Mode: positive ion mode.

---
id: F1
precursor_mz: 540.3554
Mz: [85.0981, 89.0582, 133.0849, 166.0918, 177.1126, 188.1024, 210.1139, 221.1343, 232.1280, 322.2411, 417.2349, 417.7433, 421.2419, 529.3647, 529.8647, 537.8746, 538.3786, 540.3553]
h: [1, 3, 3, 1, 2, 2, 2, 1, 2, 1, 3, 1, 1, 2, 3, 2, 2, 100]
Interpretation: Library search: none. Formula: undetermined. Observed at 451 s.

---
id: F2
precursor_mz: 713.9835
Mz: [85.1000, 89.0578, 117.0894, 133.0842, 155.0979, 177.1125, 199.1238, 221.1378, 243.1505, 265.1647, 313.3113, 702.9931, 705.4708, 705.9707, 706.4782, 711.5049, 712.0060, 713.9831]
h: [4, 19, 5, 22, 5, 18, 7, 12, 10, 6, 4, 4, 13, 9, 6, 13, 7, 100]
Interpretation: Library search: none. Formula: undetermined. Observed at 441 s.

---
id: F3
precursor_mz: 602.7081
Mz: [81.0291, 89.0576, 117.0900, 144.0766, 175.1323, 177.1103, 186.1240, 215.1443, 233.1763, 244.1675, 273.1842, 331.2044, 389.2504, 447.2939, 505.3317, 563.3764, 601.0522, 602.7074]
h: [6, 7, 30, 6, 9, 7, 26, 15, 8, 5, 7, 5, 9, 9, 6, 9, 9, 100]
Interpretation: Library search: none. Formula: undetermined. Small ions: 144.0766 C5H10N3O2+. Observed at 435 s.

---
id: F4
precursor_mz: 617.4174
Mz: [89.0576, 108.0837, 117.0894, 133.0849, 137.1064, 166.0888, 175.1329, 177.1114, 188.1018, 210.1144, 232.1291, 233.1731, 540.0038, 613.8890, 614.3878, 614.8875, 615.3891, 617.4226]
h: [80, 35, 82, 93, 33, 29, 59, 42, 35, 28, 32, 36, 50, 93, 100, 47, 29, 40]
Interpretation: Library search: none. Formula: undetermined. Small ions: 137.1064 C8H13N2+. Observed at 446 s.

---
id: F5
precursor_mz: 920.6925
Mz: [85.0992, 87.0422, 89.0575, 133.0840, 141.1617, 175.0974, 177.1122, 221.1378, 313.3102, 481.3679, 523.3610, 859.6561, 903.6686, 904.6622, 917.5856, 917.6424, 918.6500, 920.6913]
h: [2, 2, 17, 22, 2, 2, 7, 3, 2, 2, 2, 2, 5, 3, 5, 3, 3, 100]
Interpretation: Best ion formula, uncertain: C46H98NO16+. A better scan would help confirm this. Observed at 454 s.

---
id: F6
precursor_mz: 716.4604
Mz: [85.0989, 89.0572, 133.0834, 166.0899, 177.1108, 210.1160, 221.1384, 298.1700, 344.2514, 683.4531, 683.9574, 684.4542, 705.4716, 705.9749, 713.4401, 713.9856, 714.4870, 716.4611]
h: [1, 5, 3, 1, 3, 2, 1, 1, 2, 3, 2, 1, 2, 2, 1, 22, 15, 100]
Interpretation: Best ion formula, uncertain: C34H70NO12S+. A better scan would help confirm this. Observed at 443 s.

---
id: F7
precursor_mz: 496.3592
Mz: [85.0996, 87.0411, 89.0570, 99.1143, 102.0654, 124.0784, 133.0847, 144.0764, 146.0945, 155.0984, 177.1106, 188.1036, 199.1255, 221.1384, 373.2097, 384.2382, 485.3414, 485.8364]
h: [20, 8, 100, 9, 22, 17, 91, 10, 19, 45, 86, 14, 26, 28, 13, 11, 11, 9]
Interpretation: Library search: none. Formula: undetermined. Small ions: 144.0764 C5H10N3O2+, 102.0654 C3H8N3O+. Observed at 451 s.

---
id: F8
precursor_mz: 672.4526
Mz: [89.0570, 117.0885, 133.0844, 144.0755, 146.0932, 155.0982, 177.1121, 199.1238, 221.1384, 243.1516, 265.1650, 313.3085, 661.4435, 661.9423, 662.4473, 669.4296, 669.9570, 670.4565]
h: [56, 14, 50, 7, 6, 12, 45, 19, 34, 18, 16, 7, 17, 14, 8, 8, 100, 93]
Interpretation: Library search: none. Formula: undetermined. Observed at 442 s.

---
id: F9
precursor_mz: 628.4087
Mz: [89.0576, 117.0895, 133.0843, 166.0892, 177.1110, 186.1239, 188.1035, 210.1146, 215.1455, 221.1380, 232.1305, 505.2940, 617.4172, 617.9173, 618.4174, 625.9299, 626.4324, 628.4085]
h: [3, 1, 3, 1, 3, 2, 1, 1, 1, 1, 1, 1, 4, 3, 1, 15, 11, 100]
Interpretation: Best ion formula, uncertain: C30H62NO10S+. A better scan would help confirm this. Observed at 446 s.

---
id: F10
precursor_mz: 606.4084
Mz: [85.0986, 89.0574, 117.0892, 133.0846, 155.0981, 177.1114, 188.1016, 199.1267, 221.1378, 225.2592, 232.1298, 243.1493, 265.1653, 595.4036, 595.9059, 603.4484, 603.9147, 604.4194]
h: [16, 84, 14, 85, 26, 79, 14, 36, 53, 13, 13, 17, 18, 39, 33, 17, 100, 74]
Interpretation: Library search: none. Formula: undetermined. Observed at 446 s.

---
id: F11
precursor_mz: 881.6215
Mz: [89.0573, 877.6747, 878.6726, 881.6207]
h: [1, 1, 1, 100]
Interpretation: Best ion formula, uncertain: C44H90NaO15+. This ion alone may not settle the call. Observed at 454 s.

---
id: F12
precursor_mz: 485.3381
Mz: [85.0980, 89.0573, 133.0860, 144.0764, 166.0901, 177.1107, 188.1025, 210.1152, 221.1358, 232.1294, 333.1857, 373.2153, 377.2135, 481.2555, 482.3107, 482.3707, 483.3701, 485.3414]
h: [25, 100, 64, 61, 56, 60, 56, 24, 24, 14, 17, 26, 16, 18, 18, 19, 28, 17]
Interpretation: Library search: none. Formula: undetermined. Small ions: 144.0764 C5H10N3O2+, 133.0860 C6H13O3+. Commonly read as 133.0860 (polyethylene glycol unit), though other structures fit. Observed at 452 s.

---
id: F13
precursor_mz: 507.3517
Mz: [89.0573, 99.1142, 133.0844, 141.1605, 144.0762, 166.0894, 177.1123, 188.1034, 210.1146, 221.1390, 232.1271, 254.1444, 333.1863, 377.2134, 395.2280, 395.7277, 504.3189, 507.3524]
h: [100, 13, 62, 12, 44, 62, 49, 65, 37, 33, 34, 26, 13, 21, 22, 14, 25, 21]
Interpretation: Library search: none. Formula: undetermined. Small ions: 144.0762 C5H10N3O2+. Observed at 451 s.

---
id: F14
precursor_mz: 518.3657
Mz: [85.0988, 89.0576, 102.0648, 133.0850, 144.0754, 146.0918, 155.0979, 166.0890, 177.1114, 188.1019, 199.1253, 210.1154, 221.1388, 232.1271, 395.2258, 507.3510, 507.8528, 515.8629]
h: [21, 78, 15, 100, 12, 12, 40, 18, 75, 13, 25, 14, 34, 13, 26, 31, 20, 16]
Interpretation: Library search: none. Formula: undetermined. Small ions: 146.0918 C5H12N3O2+. Observed at 450 s.

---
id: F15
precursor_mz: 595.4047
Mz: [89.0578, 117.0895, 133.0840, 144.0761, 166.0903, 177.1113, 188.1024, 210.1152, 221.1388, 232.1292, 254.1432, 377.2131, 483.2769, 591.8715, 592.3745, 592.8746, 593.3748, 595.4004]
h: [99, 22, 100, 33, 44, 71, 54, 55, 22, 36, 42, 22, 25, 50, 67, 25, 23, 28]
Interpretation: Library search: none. Formula: undetermined. Small ions: 144.0761 C5H10N3O2+. Observed at 447 s.
